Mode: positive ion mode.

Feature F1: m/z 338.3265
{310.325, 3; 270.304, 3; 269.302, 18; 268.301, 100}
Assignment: Ion formula probably C19H40N5+. (p = 0.78). RT = 527 s

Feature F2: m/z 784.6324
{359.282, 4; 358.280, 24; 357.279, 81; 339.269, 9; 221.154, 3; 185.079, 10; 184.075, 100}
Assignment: Ion formula probably C45H87NO7P+. (p = 0.65). RT = 796 s.
Assigned peaks: 357.279 C24H37O2+

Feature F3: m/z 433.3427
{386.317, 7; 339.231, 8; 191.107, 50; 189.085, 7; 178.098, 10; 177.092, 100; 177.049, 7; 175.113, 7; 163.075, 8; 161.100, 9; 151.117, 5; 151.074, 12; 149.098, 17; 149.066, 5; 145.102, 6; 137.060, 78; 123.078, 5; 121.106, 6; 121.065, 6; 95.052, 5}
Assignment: Ion formula probably C29H46NaO+. Another ion of the same compound would help confirm this. Much of the strong signal is not assigned to this ion. RT = 663 s

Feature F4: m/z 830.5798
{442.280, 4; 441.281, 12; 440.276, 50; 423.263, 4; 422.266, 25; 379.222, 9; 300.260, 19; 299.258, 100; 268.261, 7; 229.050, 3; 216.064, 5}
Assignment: Ion formula probably C45H85NO10P+. (p = 0.69). RT = 369 s.
Assigned peaks: 268.261 C17H34NO+ | 299.258 C18H35O3+
Candidates for C45H84NO10P [M+H]+, with the chance of each: CCCCCC=CCC=CCCCCCCCCCCCCCC(=O)NC(COP(=O)(O)OCC(O)COC(=O)CCCCCCCCCCCCCC)C(=O)O 0.30 | none of these 0.70

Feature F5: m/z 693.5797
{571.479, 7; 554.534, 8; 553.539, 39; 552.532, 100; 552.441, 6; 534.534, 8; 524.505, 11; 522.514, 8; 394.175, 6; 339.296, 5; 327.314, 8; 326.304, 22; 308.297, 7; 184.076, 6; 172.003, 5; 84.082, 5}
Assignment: Likely inorganic or metal-containing ion. (p = 0.80). RT = 852 s

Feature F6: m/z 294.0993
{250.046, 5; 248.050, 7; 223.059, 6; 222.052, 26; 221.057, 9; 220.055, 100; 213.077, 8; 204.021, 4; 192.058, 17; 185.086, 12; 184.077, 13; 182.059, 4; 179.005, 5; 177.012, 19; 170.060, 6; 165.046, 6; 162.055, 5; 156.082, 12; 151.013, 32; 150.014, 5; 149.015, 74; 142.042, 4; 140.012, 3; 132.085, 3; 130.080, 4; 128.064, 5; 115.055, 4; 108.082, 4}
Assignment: Ion formula probably C14H17ClN3O2+. (p = 0.51). RT = 219 s.
Assigned peaks: 149.015 C9H6Cl+ | 156.082 C11H10N+ | 162.055 C9H8NO2+ | 170.060 C11H8NO+ | 184.077 C12H10NO+ | 185.086 C9H14ClN2+ | 192.058 C11H11ClN+ | 204.021 C11H7ClNO+ (loss of C3H10N2O) | 213.077 C10H14ClN2O+ (loss of C4H3NO) | 248.050 C13H11ClNO2+ (loss of CH6N2)

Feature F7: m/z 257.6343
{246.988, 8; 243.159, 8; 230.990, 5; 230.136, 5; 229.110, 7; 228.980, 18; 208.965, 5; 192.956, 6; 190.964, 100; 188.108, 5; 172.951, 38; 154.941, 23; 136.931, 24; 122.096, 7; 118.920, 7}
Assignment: Likely inorganic or metal-containing ion. (p = 0.80). RT = 382 s

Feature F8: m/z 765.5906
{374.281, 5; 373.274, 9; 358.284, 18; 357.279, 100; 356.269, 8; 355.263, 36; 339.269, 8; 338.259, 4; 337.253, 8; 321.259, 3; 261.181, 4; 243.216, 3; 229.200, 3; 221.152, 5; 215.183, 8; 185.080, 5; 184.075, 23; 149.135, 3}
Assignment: Likely the lipid SM 39:4;O3 (C44H83N2O7P, [M+H-H2O]+). A better scan would help confirm this. (p = 0.72). RT = 799 s.
Assigned peaks: 184.075 C12H10NO+ | 221.152 C14H21O2+

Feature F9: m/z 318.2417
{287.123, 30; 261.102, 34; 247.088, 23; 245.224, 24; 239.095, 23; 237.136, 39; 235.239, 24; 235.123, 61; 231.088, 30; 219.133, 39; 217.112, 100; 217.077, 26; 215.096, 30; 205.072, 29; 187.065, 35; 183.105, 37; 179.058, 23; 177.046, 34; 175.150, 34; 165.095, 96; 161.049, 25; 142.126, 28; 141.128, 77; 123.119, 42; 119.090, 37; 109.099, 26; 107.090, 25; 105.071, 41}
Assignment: Ion formula probably C20H32NO2+. Much of the strong signal is not assigned to this ion. RT = 546 s

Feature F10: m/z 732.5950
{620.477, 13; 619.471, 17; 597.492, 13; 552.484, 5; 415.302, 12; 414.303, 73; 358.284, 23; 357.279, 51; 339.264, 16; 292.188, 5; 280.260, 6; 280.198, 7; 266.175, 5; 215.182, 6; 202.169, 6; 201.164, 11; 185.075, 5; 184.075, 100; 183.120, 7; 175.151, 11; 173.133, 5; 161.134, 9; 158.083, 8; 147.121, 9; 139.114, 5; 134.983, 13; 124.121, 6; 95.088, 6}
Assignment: A weak lead: PC O-33:1, C41H82NO7P, [M+H]+. A better scan would help confirm this. (p = 0.68). RT = 805 s.
Assigned peaks: 134.983 C3H4O4P+ | 158.083 C7H12NO3+ | 161.134 C12H17+ | 173.133 C13H17+ | 201.164 C15H21+ | 266.175 C15H24NO3+ | 357.279 C24H37O2+ | 597.492 C32H70O7P+ | 619.471 C34H68O7P+

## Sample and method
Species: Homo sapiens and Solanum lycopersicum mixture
Mass spectrometer: maXis
Preparation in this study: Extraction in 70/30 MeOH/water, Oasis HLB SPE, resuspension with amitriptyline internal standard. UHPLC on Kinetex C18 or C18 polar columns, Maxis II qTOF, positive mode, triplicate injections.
Extract: 70/30 methanol/water, SPE Oasis HLB
Serum percent: 50
Material: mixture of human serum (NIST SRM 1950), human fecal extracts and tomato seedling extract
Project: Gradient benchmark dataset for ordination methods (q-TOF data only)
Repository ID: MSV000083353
